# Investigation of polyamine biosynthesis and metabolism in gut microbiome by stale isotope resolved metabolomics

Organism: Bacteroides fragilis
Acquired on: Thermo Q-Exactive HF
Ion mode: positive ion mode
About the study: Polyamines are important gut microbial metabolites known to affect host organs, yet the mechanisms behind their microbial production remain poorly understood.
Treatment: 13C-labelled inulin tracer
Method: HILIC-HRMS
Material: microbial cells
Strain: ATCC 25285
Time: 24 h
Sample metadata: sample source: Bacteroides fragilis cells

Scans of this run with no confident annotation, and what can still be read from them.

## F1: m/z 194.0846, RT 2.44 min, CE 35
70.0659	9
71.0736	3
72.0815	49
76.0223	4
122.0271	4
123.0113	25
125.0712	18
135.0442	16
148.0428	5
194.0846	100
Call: Ion C7H16NO3S+, likely [M+H-H2O]+ of C7H17NO4S; structure open. This scan alone may not settle the call. Estimated probability 0.71.
Structure candidates for C7H17NO4S [M+H-H2O]+, most likely first: 3-[2-hydroxypropyl(methyl)amino]propane-1-sulfonic acid, CC(O)CN(C)CCCS(=O)(=O)O, p=0.32 | other, p=0.68
Peak formulas, by exact mass: 70.0659 C4H8N+ (loss of C3H8O3S) | 72.0815 C4H10N+ (loss of C3H6O3S) | 76.0223 C2H6NS+ (loss of C5H10O3) | 122.0271 C3H8NO2S+ (loss of C4H8O) | 123.0113 C3H7O3S+ (loss of C4H9N) | 148.0428 C5H10NO2S+ (loss of C2H6O) | 194.0846 C7H16NO3S+ precursor

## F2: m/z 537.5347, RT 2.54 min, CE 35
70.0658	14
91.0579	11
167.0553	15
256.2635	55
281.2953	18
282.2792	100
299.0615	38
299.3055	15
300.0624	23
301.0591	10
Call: Ion formula probably C34H69N2O2+. This spectrum alone may not be enough to confirm it. Estimated probability 0.55.
Structure candidates for C34H68N2O2 [M+H]+, most likely first: N-[2-(hexadecanoylamino)ethyl]hexadecanamide, CCCCCCCCCCCCCCCC(=O)NCCNC(=O)CCCCCCCCCCCCCCC, p=0.33 | other, p=0.67
Peak formulas, by exact mass: 70.0658 C4H8N+ | 256.2635 C16H34NO+ | 281.2953 C18H37N2+ | 282.2792 C18H36NO+ | 299.3055 C18H39N2O+

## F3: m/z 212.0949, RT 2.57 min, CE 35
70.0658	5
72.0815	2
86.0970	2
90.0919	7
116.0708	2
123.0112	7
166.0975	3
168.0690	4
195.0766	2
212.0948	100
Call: Ion formula probably C7H18NO4S+. Class: Organic sulfonic acids and derivatives. Estimated probability 0.80.
Structure candidates for C7H17NO4S [M]+, most likely first: C[N+](C)(CCO)CCCS(=O)(=O)[O-], p=0.37 | other, p=0.63
Peak formulas, by exact mass: 70.0658 C4H8N+ (loss of C3H10O4S) | 72.0815 C4H10N+ (loss of C3H8O4S) | 86.0970 C5H12N+ (loss of C2H6O4S) | 90.0919 C4H12NO+ (loss of C3H6O3S) | 116.0708 C5H10NO2+ (loss of C2H8O2S) | 123.0112 C3H7O3S+ (loss of C4H11NO) | 168.0690 C5H14NO3S+ (loss of C2H4O) | 212.0948 C7H18NO4S+ precursor

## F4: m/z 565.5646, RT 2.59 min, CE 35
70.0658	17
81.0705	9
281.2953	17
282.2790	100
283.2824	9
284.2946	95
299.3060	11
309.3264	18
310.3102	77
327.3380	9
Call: [M+H]+ of C36H72N2O2; a weak lead is N-[2-(hexadecanoylamino)ethyl]octadecanamide, CCCCCCCCCCCCCCCCCC(=O)NCCNC(=O)CCCCCCCCCCCCCCC or something close to it. This scan alone may not settle the call. Estimated probability 0.69.
Structure candidates for C36H72N2O2 [M+H]+, most likely first: N-[2-(hexadecanoylamino)ethyl]octadecanamide, CCCCCCCCCCCCCCCCCC(=O)NCCNC(=O)CCCCCCCCCCCCCCC, p=0.69 | other, p=0.31
Peak formulas, by exact mass: 70.0658 C4H8N+ | 81.0705 C6H9+ | 281.2953 C18H37N2+ | 282.2790 C18H36NO+ | 284.2946 C18H38NO+ | 299.3060 C18H39N2O+ | 309.3264 C20H41N2+ | 310.3102 C20H40NO+ | 327.3380 C20H43N2O+

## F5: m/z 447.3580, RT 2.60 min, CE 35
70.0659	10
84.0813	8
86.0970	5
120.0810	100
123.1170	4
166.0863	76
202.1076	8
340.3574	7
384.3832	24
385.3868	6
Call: Probably FA 18:1 amide of phenylalanine, C27H43NO3, as [M+NH4]+. Estimated probability 0.82.
Peak formulas, by exact mass: 70.0659 C4H8N+ | 84.0813 C5H10N+ | 86.0970 C5H12N+ | 120.0810 C8H10N+ | 123.1170 C9H15+ | 166.0863 C9H12NO2+

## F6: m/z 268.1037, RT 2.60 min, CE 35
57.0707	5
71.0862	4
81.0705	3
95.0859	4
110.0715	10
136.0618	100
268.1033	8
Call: [M+H]+ of C10H13N5O4, probably Adenosine, Nc1ncnc2c1ncn2C1OC(CO)C(O)C1O. Class: Purine nucleosides. Estimated probability 0.79.
Structure candidates for C10H13N5O4 [M+H]+, most likely first: Adenosine, Nc1ncnc2c1ncn2C1OC(CO)C(O)C1O, p=0.79 | other, p=0.21
Peak formulas, by exact mass: 57.0707 C4H9+ | 110.0715 C5H8N3+ (loss of C5H6N2O4) | 136.0618 C5H6N5+ protonated adenine | 268.1033 C10H14N5O4+ precursor

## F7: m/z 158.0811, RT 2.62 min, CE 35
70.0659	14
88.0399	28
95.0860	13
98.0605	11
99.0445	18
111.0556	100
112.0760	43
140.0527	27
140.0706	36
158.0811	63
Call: Ion C7H12NO3+, likely [M+H]+ of C7H11NO3; structure open.

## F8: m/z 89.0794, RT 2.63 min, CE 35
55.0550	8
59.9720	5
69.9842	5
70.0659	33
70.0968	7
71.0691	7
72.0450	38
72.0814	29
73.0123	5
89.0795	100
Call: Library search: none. Formula: undetermined.

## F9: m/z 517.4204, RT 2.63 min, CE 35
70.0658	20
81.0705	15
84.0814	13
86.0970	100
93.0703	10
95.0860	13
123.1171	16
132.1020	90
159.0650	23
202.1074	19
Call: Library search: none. Ranked ion formulas (unconfirmed): C28H57N2O6+ (82% of fragment height). Small ions: 132.1020 C6H14NO2+, 123.1171 C9H15+, 95.0860 C7H11+, 93.0703 C7H9+, 86.0970 C5H12N+, 84.0814 C5H10N+, 81.0705 C6H9+, 70.0658 C4H8N+. Commonly read as 86.0970 (leucine or isoleucine immonium), 70.0658 (proline immonium), though other structures fit.

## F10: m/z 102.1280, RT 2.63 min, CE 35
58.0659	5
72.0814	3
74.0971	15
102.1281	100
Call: [M+H]+ of C6H15N; best candidate, uncertain: Triethylamine, CCN(CC)CC. Class: Organonitrogen compounds. Estimated probability 0.55.
Structure candidates for C6H15N [M+H]+, most likely first: Triethylamine, CCN(CC)CC, p=0.55 | other, p=0.45
Peak formulas, by exact mass: 58.0659 C3H8N+ (loss of C3H8) | 72.0814 C4H10N+ (loss of C2H6) | 74.0971 C4H12N+ (loss of C2H4) | 102.1281 C6H16N+ precursor

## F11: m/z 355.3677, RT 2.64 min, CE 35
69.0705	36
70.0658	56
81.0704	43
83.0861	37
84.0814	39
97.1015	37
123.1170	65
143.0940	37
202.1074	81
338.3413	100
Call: The ion is C22H47N2O+. Estimated probability 0.97.
Peak formulas, by exact mass: 69.0705 C5H9+ | 70.0658 C4H8N+ | 81.0704 C6H9+ | 83.0861 C6H11+ | 84.0814 C5H10N+ | 97.1015 C7H13+ | 123.1170 C9H15+

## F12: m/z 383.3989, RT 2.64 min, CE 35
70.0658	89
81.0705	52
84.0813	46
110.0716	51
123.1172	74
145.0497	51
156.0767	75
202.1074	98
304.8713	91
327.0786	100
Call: Ion formula probably C24H51N2O+. This ion alone may not settle the call. Much of the strong signal is not assigned to this ion.

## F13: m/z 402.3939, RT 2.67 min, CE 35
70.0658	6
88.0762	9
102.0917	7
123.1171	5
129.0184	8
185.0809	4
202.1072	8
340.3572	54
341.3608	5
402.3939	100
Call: Ion C24H52NO3+, likely [M+H]+ of C24H51NO3; structure open. Estimated probability 0.83.
Structure candidates for C24H51NO3 [M+H]+, most likely first: 2-[2-(2-hydroxyethoxy)ethyl-octadecylamino]ethanol, CCCCCCCCCCCCCCCCCCN(CCO)CCOCCO, p=0.29 | other, p=0.71
Peak formulas, by exact mass: 70.0658 C4H8N+ | 88.0762 C4H10NO+ | 102.0917 C5H12NO+ | 123.1171 C9H15+ | 340.3572 C22H46NO+ (loss of C2H6O2) | 402.3939 C24H52NO3+ precursor

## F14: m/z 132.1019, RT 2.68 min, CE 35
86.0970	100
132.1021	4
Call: [M+H]+ of C6H13NO2; a weak lead is Leucine, CC(C)CC(N)C(=O)O or something close to it. Class: Carboxylic acids and derivatives. Estimated probability 0.56.
Structure candidates for C6H13NO2 [M+H]+, most likely first: Leucine, CC(C)CC(N)C(=O)O, p=0.56 | Isoleucine, CCC(C)C(N)C(=O)O, p=0.08 | other, p=0.36
Peak formulas, by exact mass: 86.0970 C5H12N+ (loss of CH2O2) | 132.1021 C6H14NO2+ precursor

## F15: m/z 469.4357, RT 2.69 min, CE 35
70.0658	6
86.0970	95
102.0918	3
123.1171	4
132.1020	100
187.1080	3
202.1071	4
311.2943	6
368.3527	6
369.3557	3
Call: Ion formula probably C28H57N2O3+. Class: Carboxylic acids and derivatives. Estimated probability 0.87.
Peak formulas, by exact mass: 70.0658 C4H8N+ | 86.0970 C5H12N+ | 132.1020 C6H14NO2+ | 311.2943 C20H39O2+ (loss of C8H18N2O) | 368.3527 C23H46NO2+ (loss of C5H11NO)
